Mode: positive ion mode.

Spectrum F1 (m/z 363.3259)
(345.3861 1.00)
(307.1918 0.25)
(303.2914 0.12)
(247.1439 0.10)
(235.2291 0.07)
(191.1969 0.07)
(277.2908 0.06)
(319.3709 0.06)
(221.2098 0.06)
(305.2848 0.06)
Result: Tentative composition C24H43O2+. This scan alone may not settle the call. Much of the strong signal is not assigned to this ion. It comes off at 20.7 min.

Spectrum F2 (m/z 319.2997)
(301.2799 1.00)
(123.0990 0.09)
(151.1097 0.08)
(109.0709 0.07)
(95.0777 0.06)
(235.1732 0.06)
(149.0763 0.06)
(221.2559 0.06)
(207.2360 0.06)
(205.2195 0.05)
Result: The ion is C22H39O+. This scan alone may not settle the call. Much of the strong signal is not assigned to this ion. It comes off at 20.8 min.

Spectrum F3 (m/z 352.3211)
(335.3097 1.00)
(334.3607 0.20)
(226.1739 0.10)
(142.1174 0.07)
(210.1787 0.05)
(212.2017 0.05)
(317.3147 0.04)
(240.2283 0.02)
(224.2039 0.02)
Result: The ion is C22H42NO2+. This scan alone may not settle the call. Much of the strong signal is not assigned to this ion. It comes off at 20.8 min.

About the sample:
Source: Homo sapiens
Instrument: LTQ Orbitrap Velos
Treatment: mock infection (control)
Material: primary lung fibroblasts
Method: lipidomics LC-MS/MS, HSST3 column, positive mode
Time: 24 h
Project: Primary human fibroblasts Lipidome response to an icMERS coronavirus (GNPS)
